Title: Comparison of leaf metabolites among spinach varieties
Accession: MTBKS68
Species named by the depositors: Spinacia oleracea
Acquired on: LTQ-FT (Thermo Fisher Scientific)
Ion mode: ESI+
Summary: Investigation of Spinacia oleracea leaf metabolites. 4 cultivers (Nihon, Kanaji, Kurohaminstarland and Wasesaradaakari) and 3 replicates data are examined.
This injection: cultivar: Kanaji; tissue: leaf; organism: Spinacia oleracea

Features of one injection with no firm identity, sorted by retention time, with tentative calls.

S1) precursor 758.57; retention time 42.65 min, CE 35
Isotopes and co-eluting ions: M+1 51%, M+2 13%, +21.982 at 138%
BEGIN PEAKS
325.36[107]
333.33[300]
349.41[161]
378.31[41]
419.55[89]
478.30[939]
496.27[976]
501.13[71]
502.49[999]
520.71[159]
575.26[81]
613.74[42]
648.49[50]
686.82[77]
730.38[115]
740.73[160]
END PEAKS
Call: Tentative composition C42H81NO8P+. This spectrum alone may not be enough to confirm it.

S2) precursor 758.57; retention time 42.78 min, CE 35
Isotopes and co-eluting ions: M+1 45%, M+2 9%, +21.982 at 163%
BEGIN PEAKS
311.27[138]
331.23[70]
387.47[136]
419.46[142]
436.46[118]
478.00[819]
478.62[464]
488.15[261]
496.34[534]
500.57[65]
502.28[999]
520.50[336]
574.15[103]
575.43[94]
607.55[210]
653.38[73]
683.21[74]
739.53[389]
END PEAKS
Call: Tentative composition C42H81NO8P+. This spectrum alone may not be enough to confirm it.

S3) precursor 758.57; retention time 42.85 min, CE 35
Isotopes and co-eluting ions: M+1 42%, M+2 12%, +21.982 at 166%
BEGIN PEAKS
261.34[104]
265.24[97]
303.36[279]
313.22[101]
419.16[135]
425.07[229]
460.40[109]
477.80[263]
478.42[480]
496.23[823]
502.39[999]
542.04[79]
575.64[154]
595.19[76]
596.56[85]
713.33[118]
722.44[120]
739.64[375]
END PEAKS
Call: Tentative composition C42H81NO8P+. This spectrum alone may not be enough to confirm it.

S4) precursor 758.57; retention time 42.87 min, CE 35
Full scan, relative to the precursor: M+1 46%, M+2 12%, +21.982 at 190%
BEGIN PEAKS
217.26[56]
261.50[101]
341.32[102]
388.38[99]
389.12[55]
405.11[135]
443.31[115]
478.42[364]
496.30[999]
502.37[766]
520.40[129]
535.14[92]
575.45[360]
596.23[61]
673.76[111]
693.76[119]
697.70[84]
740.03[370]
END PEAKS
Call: Tentative composition C42H81NO8P+. This spectrum alone may not be enough to confirm it.

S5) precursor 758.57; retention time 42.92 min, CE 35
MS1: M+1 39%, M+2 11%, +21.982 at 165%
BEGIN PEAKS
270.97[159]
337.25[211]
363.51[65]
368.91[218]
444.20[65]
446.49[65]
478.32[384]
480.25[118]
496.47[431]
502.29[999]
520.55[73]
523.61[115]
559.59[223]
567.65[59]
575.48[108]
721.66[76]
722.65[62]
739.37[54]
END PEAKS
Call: Tentative composition C42H81NO8P+. This spectrum alone may not be enough to confirm it.

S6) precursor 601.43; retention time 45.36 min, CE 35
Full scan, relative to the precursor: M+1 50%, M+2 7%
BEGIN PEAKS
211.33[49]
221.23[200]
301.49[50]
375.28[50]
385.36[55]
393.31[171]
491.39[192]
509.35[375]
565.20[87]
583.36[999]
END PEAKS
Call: Tentative composition C40H57O4+. This spectrum alone may not be enough to confirm it.

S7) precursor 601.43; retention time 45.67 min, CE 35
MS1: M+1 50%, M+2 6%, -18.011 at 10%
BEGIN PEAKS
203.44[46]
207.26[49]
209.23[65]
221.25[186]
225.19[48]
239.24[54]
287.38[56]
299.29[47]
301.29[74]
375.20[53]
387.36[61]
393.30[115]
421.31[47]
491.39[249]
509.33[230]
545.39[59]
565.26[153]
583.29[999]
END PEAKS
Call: Tentative composition C40H57O4+. This spectrum alone may not be enough to confirm it.

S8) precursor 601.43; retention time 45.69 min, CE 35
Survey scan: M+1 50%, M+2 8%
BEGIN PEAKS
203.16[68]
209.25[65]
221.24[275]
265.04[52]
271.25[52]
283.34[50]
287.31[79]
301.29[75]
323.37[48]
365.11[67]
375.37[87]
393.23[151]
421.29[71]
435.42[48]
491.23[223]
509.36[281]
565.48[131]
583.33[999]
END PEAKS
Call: Tentative composition C40H57O4+. This spectrum alone may not be enough to confirm it.

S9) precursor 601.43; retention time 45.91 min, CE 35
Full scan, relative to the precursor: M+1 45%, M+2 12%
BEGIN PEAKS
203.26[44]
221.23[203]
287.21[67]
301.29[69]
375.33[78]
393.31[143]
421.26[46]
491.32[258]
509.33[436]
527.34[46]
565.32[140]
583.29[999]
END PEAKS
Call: Tentative composition C40H57O4+. This spectrum alone may not be enough to confirm it.

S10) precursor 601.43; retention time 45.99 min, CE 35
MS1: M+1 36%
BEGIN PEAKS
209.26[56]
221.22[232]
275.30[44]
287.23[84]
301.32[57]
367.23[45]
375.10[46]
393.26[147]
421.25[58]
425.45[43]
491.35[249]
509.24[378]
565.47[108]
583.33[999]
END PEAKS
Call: Tentative composition C40H57O4+. This spectrum alone may not be enough to confirm it.

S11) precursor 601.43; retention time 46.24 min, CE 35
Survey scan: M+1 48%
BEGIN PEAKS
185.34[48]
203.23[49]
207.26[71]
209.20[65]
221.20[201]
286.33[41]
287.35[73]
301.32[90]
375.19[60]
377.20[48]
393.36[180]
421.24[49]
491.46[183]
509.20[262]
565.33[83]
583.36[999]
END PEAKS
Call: Tentative composition C40H57O4+. This spectrum alone may not be enough to confirm it.

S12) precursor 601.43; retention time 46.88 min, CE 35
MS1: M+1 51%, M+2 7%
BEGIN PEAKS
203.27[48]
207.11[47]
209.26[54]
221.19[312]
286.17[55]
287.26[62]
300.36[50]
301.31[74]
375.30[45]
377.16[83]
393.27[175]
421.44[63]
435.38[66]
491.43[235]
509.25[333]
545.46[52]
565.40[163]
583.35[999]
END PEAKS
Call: Tentative composition C40H57O4+. This spectrum alone may not be enough to confirm it.

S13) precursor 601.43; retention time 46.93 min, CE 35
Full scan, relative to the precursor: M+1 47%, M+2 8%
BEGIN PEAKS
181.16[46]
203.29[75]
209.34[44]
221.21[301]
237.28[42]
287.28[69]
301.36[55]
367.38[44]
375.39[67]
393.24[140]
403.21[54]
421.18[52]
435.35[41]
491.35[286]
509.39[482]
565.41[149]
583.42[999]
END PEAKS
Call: Tentative composition C40H57O4+. This spectrum alone may not be enough to confirm it.

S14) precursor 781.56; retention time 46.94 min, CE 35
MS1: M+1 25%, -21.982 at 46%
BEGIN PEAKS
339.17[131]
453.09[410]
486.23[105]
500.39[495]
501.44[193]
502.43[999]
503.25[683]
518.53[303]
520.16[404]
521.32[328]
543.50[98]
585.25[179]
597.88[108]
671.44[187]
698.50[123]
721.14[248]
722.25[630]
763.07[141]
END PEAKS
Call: Tentative composition C48H77O8+. This spectrum alone may not be enough to confirm it.

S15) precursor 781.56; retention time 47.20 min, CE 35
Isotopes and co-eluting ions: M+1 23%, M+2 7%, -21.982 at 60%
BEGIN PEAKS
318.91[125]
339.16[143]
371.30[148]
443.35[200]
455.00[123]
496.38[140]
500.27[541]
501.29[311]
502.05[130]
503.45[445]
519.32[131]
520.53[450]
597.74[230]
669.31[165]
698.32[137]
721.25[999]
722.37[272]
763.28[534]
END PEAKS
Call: Tentative composition C48H77O8+. This spectrum alone may not be enough to confirm it.

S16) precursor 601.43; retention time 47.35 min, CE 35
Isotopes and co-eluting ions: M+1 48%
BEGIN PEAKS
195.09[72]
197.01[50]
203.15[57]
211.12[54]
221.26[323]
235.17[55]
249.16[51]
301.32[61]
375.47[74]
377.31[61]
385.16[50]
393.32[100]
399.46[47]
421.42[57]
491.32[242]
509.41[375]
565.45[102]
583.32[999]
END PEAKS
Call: Tentative composition C40H57O4+. This spectrum alone may not be enough to confirm it.

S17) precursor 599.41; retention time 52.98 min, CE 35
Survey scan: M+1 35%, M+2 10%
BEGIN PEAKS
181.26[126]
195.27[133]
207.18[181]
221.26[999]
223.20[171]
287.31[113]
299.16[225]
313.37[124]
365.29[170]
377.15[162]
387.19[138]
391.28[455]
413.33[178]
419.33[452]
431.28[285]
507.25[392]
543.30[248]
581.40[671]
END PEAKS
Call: Tentative composition C40H55O4+. This spectrum alone may not be enough to confirm it.

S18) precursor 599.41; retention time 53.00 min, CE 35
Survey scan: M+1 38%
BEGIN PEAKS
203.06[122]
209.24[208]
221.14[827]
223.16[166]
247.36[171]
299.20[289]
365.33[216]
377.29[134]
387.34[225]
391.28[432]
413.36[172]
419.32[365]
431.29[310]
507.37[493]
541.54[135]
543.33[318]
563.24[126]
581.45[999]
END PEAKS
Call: Tentative composition C40H55O4+. This spectrum alone may not be enough to confirm it.

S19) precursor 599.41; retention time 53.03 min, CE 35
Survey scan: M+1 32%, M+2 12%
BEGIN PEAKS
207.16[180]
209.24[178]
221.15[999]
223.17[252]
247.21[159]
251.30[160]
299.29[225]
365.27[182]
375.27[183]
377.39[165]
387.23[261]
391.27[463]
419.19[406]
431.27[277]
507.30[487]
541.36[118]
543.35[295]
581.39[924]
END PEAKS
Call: Tentative composition C40H55O4+. This spectrum alone may not be enough to confirm it.

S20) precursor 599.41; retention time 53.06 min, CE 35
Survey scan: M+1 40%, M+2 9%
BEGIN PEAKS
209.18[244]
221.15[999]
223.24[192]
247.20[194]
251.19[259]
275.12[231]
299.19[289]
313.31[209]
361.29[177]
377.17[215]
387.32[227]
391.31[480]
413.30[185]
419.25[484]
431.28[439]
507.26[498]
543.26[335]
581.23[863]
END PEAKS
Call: Tentative composition C40H55O4+. This spectrum alone may not be enough to confirm it.

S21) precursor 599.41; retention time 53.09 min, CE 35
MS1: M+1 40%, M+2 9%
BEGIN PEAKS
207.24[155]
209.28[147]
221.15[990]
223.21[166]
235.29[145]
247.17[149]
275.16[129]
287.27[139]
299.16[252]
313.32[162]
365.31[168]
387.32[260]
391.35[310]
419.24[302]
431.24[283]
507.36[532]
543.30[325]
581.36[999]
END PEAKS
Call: Tentative composition C40H55O4+. This spectrum alone may not be enough to confirm it.

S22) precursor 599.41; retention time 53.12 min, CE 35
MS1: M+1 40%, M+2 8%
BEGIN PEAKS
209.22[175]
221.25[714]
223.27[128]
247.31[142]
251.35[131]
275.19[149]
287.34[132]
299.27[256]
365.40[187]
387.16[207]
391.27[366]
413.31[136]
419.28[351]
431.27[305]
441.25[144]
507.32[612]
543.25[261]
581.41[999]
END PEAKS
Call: Tentative composition C40H55O4+. This spectrum alone may not be enough to confirm it.

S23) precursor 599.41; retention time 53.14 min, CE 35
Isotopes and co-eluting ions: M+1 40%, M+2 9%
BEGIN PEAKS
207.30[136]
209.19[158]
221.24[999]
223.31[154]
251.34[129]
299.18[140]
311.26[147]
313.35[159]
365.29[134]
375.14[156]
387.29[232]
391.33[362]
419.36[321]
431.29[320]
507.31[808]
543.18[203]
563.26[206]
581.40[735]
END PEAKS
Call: Tentative composition C40H55O4+. This spectrum alone may not be enough to confirm it.

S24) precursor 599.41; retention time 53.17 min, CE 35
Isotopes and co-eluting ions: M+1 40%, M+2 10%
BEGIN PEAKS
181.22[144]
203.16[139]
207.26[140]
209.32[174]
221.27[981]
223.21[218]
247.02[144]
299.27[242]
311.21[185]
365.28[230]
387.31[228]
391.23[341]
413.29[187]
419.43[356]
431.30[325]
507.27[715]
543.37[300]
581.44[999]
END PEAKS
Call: Tentative composition C40H55O4+. This spectrum alone may not be enough to confirm it.

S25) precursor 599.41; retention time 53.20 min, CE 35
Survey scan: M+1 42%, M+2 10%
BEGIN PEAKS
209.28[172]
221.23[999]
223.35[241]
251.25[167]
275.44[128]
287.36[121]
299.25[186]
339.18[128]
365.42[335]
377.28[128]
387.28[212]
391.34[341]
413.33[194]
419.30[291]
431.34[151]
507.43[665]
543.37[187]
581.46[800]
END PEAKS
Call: Tentative composition C40H55O4+. This spectrum alone may not be enough to confirm it.
